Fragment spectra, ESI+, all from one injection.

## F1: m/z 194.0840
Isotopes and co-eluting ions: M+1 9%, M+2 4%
71.0734(0.03)|72.0813(0.53) C4H10N+|123.0111(0.32) C3H7O3S+ (loss of C4H9N)|135.0439(0.08)|141.0212(0.06)|147.0802(0.17)|176.9615(0.05)|194.0843(1.00) C7H16NO3S+ (precursor)
Identity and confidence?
Tentative composition C7H16NO3S+. Confidence 0.77. tR 10.5 min. Collision energy 35.

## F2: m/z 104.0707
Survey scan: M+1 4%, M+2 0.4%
57.0342(0.18) C3H5O+ (loss of CH5NO)|58.0658(0.23) C3H8N+ (loss of CH2O2)|60.0814(0.62) C3H10N+ (loss of CO2)|86.0604(1.00) C4H8NO+ (loss of H2O)|87.0445(0.05) C4H7O2+ (loss of NH3)|104.0707(0.81) C4H10NO2+ (precursor)
Best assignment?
Likely 3-aminoisobutanoic acid, CC(CN)C(=O)O (C4H9NO2, [M+H]+). Confidence 0.73. tR 11.1 min. Collision energy 35.
Chance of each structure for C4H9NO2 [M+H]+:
  3-aminoisobutanoic acid, CC(CN)C(=O)O, p=73%
  other, p=27%

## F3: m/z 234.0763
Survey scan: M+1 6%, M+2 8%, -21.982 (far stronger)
112.0733(0.17) C4H11NNaO+|144.9926(1.00) C3H6NaO3S+ (loss of C4H11NO)|173.0816(0.09)|217.1082(0.09)|234.0761(0.38) C7H17NNaO4S+ (precursor)
Identity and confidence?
Tentatively C[N+](C)(CCO)CCCS(=O)(=O)[O-] (C7H17NO4S, [M+Na]+). Confidence 0.59. tR 11.3 min. Collision energy 35.
Chance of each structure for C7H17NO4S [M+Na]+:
  C[N+](C)(CCO)CCCS(=O)(=O)[O-], p=59%
  other, p=41%

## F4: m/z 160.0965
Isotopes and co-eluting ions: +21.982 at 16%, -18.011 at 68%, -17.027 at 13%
98.0604(1.00) C5H8NO+ (loss of C2H6O2)|115.0629(0.49)|116.0717(0.46) C5H10NO2+ (loss of C2H4O)|154.1914(0.48)
What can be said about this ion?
Likely formula C7H13NO3 ([M+H]+, ion C7H14NO3+). Confidence 0.84. tR 10.4 min. Collision energy 35.
Chance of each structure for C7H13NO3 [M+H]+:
  8-azabicyclo[3.2.1]octane-1,2,7-triol, OC1CCC2CC(O)C1(O)N2, p=8%
  OC1CC(O)C2NC1CC2O (in silico), p=8%
  OC1CC2CC(O)C(N2)C1O (in silico), p=3%
  other, p=81%

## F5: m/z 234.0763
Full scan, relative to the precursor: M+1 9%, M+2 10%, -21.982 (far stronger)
112.0735(0.15) C4H11NNaO+|144.9927(1.00) C3H6NaO3S+ (loss of C4H11NO)|155.0703(0.04)|173.0813(0.13)|217.1071(0.15)|234.0747(0.29) C7H17NNaO4S+ (precursor)
What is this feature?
Tentatively C[N+](C)(CCO)CCCS(=O)(=O)[O-] (C7H17NO4S, [M+Na]+). Confidence 0.59. tR 10.3 min. Collision energy 35.
Chance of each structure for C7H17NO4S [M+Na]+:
  C[N+](C)(CCO)CCCS(=O)(=O)[O-], p=59%
  other, p=41%

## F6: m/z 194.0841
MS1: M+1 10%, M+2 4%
71.0734(0.04)|72.0813(0.56) C4H10N+|123.0109(0.30) C3H7O3S+ (loss of C4H9N)|135.0435(0.06)|141.0214(0.05)|147.0801(0.27)|148.1120(0.03)|194.0842(1.00) C7H16NO3S+ (precursor)
Best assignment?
Tentative composition C7H16NO3S+. Confidence 0.77. tR 10.1 min. Collision energy 35.

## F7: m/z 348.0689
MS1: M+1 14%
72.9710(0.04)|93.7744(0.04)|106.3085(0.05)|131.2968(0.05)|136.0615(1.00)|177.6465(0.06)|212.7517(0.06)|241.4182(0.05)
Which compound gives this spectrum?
Likely formula C10H14N5O7P ([M+H]+, ion C10H15N5O7P+). Confidence 0.72. tR 9.9 min. Collision energy 35.
Chance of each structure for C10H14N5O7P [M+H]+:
  2'-Adenylic acid, Nc1ncnc2c1ncn2C1OC(CO)C(O)C1OP(=O)(O)O, p=30%
  3'-AMP, Nc1ncnc2c1ncn2C1OC(CO)C(OP(=O)(O)O)C1O, p=5%
  adenosine 5'-monophosphate, Nc1ncnc2c1ncn2C1OC(COP(=O)(O)O)C(O)C1O, p=4%
  other, p=61%

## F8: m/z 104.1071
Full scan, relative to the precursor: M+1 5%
57.0342(0.01) C3H5O+ (loss of C2H9N)|58.0656(0.01) C3H8N+ dimethyliminium|60.0814(0.08) C3H10N+ protonated trimethylamine|86.0604(0.05)|104.1072(1.00) C5H14NO+ (precursor)
Best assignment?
Likely Choline, C[N+](C)(C)CCO (C5H14NO, [M]+). Confidence 0.89. tR 11.0 min. Collision energy 35.
Chance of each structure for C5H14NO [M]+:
  Choline, C[N+](C)(C)CCO, p=89%
  other, p=11%

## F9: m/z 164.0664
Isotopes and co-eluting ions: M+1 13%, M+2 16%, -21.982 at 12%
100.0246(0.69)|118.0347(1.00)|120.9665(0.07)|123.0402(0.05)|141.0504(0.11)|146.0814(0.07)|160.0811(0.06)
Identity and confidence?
Probably not a sample metabolite as such: magnesium adduct ion, MgC6H10N3O+. Confidence 0.65. tR 11.4 min. Collision energy 35.

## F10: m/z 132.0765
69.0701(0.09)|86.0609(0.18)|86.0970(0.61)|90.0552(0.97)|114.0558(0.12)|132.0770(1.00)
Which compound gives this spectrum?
By mass alone: 90.0552 C3H8NO2+, 86.0609 C4H8NO+, 69.0701 C5H9+. No formula scored well. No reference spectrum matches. The spectrum may be mixed. tR 10.3 min. Collision energy 35.

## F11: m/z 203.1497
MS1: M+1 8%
70.0657(0.29) C4H8N+|71.0610(0.07) C3H7N2+|88.0873(0.34) C3H10N3+|115.0868(0.06) C5H11N2O+ (loss of C3H8N2O)|116.0706(0.51) C5H10NO2+ (loss of C3H9N3)|133.0967(0.05) C5H13N2O2+ (loss of C3H6N2)|158.0922(0.10) C6H12N3O2+ (loss of C2H7N)|158.1284(0.37) C7H16N3O+ (loss of CH3NO)|172.1080(0.06) C7H14N3O2+ (loss of CH5N)|203.1499(1.00) C8H19N4O2+ (precursor)
Annotation?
Tentatively Symmetric dimethylarginine, CN=C(NC)NCCCC(N)C(=O)O (C8H18N4O2, [M+H]+). Confidence 0.53. tR 10.6 min. Collision energy 35.
Chance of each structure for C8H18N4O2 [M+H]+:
  Symmetric dimethylarginine, CN=C(NC)NCCCC(N)C(=O)O, p=53%
  N,N-dimethylarginine, [H]N=C(NCCCC(N)C(=O)O)N(C)C, p=12%
  other, p=35%

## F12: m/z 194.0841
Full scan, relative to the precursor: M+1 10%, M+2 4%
59.0498(0.02) C3H7O+|71.0734(0.03)|72.0813(0.48) C4H10N+|123.0109(0.25) C3H7O3S+ (loss of C4H9N)|130.0216(0.02)|135.0436(0.07)|141.0213(0.05)|147.0801(0.19)|194.0843(1.00) C7H16NO3S+ (precursor)
Best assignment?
Tentative composition C7H16NO3S+. Confidence 0.77. tR 10.8 min. Collision energy 35.

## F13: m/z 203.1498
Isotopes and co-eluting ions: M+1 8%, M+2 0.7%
70.0657(0.33) C4H8N+|71.0609(0.10) C3H7N2+|88.0874(0.36) C3H10N3+|115.0865(0.10) C5H11N2O+ (loss of C3H8N2O)|116.0707(0.61) C5H10NO2+ (loss of C3H9N3)|133.0971(0.10) C5H13N2O2+ (loss of C3H6N2)|158.0923(0.09) C6H12N3O2+ (loss of C2H7N)|158.1285(0.39) C7H16N3O+ (loss of CH3NO)|172.1079(0.17) C7H14N3O2+ (loss of CH5N)|203.1500(1.00) C8H19N4O2+ (precursor)
Annotation?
Tentatively Symmetric dimethylarginine, CN=C(NC)NCCCC(N)C(=O)O (C8H18N4O2, [M+H]+). Confidence 0.53. tR 10.2 min. Collision energy 35.
Chance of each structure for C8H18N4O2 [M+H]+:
  Symmetric dimethylarginine, CN=C(NC)NCCCC(N)C(=O)O, p=53%
  N,N-dimethylarginine, [H]N=C(NCCCC(N)C(=O)O)N(C)C, p=12%
  other, p=35%

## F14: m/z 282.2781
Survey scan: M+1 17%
69.0704(0.67) C5H9+|81.0703(0.53) C6H9+|83.0860(0.82) C6H11+|95.0860(0.62) C7H11+|97.1015(1.00) C7H13+|100.0762(0.50) C5H10NO+|102.0549(0.65)|114.0913(0.44) C6H12NO+|135.1168(0.66) C10H15+|247.2421(0.51) C18H31+ (loss of H2O + NH3)
Identity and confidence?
Likely formula C18H35NO ([M+H]+, ion C18H36NO+). Confidence 0.73. tR 10.1 min. Collision energy 35.

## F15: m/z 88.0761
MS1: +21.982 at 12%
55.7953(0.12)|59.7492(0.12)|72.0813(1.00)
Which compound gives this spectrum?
Ion formula C4H10NO+; adduct and structure open. This scan alone may not settle the call. tR 10.2 min. Collision energy 35.

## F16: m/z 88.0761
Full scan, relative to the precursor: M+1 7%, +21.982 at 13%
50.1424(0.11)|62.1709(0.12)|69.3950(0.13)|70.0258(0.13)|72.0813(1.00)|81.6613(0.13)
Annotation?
Ion formula C4H10NO+; adduct and structure open. This scan alone may not settle the call. tR 9.8 min. Collision energy 35.

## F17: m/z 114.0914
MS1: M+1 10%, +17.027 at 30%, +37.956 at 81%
54.0521(0.05)|54.9691(0.05)|70.0657(1.00) C4H8N+ (loss of C2H4O)|71.0494(0.06) C4H7O+ (loss of C2H5N)|88.0762(0.17) C4H10NO+ (loss of C2H2)|96.0642(0.05)
What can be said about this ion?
Likely formula C6H11NO ([M+H]+, ion C6H12NO+). Confidence 0.73. tR 10.3 min. Collision energy 35.
Chance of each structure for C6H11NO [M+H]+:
  2,4,5-trimethyl-2,5-dihydro-1,3-oxazole, CC1=NC(C)OC1C, p=12%
  other, p=88%

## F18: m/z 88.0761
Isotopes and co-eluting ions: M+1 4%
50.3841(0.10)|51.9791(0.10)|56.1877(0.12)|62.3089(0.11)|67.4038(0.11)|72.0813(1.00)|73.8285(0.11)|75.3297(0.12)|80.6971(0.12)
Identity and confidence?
Ion formula C4H10NO+; adduct and structure open. This scan alone may not settle the call. tR 11.0 min. Collision energy 35.

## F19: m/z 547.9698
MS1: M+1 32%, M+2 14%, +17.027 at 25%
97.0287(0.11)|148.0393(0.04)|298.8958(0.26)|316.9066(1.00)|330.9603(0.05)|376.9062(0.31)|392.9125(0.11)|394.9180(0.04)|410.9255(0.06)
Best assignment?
Likely inorganic or metal-containing ion. Confidence 0.80. tR 10.9 min. Collision energy 35.

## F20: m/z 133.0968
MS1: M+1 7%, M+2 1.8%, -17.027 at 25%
70.0657(1.00) C4H8N+ (loss of CH5NO2)|115.0866(0.14) C5H11N2O+ (loss of H2O)|116.0706(0.91) C5H10NO2+ (loss of NH3)|133.0972(0.04) C5H13N2O2+ (precursor)
Best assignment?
Likely Ornithine, NCCCC(N)C(=O)O (C5H12N2O2, [M+H]+). Confidence 0.83. tR 11.2 min. Collision energy 35.
Chance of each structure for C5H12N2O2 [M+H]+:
  Ornithine, NCCCC(N)C(=O)O, p=83%
  other, p=17%

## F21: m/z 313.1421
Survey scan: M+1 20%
91.0545(1.00) C7H7+|149.0230(0.42) C8H5O3+|193.1335(0.08)
Identity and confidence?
[M+H]+ of C19H20O4; probably Benzyl butyl phthalate, CCCCOC(=O)c1ccccc1C(=O)OCc1ccccc1 or a near isomer. Confidence 0.86. tR 11.4 min. Collision energy 35.
Chance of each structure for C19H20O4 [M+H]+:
  Benzyl butyl phthalate, CCCCOC(=O)c1ccccc1C(=O)OCc1ccccc1, p=86%
  other, p=14%

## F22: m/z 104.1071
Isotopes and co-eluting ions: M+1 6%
58.0657(0.01) C3H8N+ dimethyliminium|60.0814(0.09) C3H10N+ protonated trimethylamine|86.0604(0.01)|104.1071(1.00) C5H14NO+ (precursor)
Which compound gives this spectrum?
Likely Choline, C[N+](C)(C)CCO (C5H14NO, [M]+). Class: Organonitrogen compounds. Confidence 0.89. tR 10.6 min. Collision energy 35.
Chance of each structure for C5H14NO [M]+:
  Choline, C[N+](C)(C)CCO, p=89%
  other, p=11%

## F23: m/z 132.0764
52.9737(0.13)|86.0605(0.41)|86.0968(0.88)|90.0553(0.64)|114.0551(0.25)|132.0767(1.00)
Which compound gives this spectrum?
By mass alone: 90.0553 C3H8NO2+, 86.0605 C4H8NO+. No formula scored well. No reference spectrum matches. The spectrum may be mixed. tR 10.7 min. Collision energy 35.

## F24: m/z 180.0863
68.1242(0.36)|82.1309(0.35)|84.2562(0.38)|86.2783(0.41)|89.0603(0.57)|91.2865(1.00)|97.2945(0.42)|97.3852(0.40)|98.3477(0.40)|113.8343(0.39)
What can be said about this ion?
Ion formula C6H14NO5+; adduct and structure open. This scan alone may not settle the call. Some main peaks are unassigned, so the spectrum may be mixed. The spectrum may be mixed. tR 9.9 min. Collision energy 35.

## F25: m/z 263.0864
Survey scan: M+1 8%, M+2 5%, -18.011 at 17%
84.0448(0.72) C4H6NO+|88.0398(0.16) C3H6NO2+|102.0551(0.23) C4H8NO2+|116.0345(0.15) C4H6NO3+|134.0447(1.00) C4H8NO4+|164.9203(0.24)|181.0614(0.17) C8H9N2O3+ (loss of CH6O4)|199.0712(0.13) C8H11N2O4+ (loss of CH2O2 + H2O)|227.0662(0.09) C9H11N2O5+ (loss of 2 H2O)|245.0766(0.16) C9H13N2O6+ (loss of H2O)
Best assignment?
[M+H]+ of C9H14N2O7; probably NC(CCC(=O)O)C(=O)NC(CC(=O)O)C(=O)O or a near isomer. Confidence 0.70. tR 10.5 min. Collision energy 35.
Chance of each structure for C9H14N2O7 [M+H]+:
  NC(CCC(=O)O)C(=O)NC(CC(=O)O)C(=O)O, p=70%
  Glutamylaspartate, NC(CCC(=O)NC(CC(=O)O)C(=O)O)C(=O)O, p=7%
  other, p=23%

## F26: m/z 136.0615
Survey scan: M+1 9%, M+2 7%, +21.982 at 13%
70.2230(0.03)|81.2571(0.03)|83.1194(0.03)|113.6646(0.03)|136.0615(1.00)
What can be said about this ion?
Tentative composition C5H6N5+. This scan alone may not settle the call. tR 9.8 min. Collision energy 35.

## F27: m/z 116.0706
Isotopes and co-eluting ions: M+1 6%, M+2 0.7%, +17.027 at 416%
70.0657(1.00) C4H8N+ (loss of CH2O2)|116.0706(0.48) C5H10NO2+ (precursor)
What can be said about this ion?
Tentatively Proline, O=C(O)C1CCCN1 (C5H9NO2, [M+H]+). Confidence 0.55. tR 11.2 min. Collision energy 35.
Chance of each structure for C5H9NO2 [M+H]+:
  Proline, O=C(O)C1CCCN1, p=55%
  other, p=45%

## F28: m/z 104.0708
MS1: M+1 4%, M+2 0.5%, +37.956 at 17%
57.0342(0.18) C3H5O+ (loss of CH5NO)|58.0660(0.12) C3H8N+ (loss of CH2O2)|75.0449(0.05) C3H7O2+ (loss of CH3N)|86.0604(1.00) C4H8NO+ (loss of H2O)|87.0447(0.07) C4H7O2+ (loss of NH3)|104.0708(0.83) C4H10NO2+ (precursor)
Annotation?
Tentatively 3-aminoisobutanoic acid, CC(CN)C(=O)O (C4H9NO2, [M+H]+). Confidence 0.62. tR 9.8 min. Collision energy 35.
Chance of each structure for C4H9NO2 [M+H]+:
  3-aminoisobutanoic acid, CC(CN)C(=O)O, p=62%
  other, p=38%

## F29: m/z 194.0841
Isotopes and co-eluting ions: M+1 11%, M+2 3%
71.0734(0.05)|72.0813(0.56) C4H10N+|123.0110(0.32) C3H7O3S+ (loss of C4H9N)|135.0440(0.07)|141.0212(0.06)|147.0801(0.19)|194.0843(1.00) C7H16NO3S+ (precursor)
Identity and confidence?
Tentative composition C7H16NO3S+. Confidence 0.77. tR 11.3 min. Collision energy 35.

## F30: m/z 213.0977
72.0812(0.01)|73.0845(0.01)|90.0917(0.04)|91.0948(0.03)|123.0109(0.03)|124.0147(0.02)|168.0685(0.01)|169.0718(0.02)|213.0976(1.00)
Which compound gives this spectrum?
Ion formula C7H18NO4S+; adduct and structure open. What was isolated is the M+1 isotope of that ion. Confidence 0.98. tR 11.1 min. Collision energy 35.

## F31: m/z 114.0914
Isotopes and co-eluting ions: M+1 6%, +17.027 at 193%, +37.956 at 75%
50.5042(0.09)|62.6601(0.08)|62.8777(0.08)|66.8504(0.08)|70.0657(1.00) C4H8N+ (loss of C2H4O)|84.7079(0.08)|88.0765(0.19) C4H10NO+ (loss of C2H2)|91.2836(0.19)|91.2890(0.17)|104.8052(0.08)
What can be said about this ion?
Likely formula C6H11NO ([M+H]+, ion C6H12NO+). Confidence 0.86. tR 10.0 min. Collision energy 35.
Chance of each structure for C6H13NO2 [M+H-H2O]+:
  4-(2-Hydroxyethyl)morpholine, OCCN1CCOCC1, p=16%
  other, p=84%

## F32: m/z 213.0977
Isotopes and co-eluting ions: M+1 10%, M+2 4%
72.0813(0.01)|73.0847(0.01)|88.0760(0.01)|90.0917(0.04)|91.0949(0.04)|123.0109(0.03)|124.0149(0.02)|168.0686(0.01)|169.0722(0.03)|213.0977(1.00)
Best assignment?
Ion formula C7H18NO4S+; adduct and structure open. Class: Organic sulfonic acids and derivatives. What was isolated is the M+1 isotope of that ion. Confidence 0.98. tR 10.5 min. Collision energy 35.

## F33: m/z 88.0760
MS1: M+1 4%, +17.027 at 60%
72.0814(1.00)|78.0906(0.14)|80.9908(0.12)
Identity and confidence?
Ion formula C4H10NO+; adduct and structure open. This scan alone may not settle the call. tR 10.6 min. Collision energy 35.

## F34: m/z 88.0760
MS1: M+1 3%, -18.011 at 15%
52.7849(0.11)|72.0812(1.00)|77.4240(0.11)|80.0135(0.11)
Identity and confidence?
Ion formula C4H10NO+; adduct and structure open. This scan alone may not settle the call. tR 11.4 min. Collision energy 35.

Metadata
Species: Mus musculus
MS platform: Thermo Q Exactive Orbitrap
Study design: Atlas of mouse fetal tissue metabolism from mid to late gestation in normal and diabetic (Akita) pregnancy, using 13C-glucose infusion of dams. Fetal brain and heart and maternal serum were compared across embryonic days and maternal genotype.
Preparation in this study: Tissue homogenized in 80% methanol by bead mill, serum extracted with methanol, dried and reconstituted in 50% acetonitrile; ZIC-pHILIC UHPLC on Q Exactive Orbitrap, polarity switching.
Sample: treatment: 13C-glucose infusion of dam for 3 hours; time: embryonic day 12; material: fetal brain; genotype: wild type dam; health: normal pregnancy (euglycemic)
Dataset: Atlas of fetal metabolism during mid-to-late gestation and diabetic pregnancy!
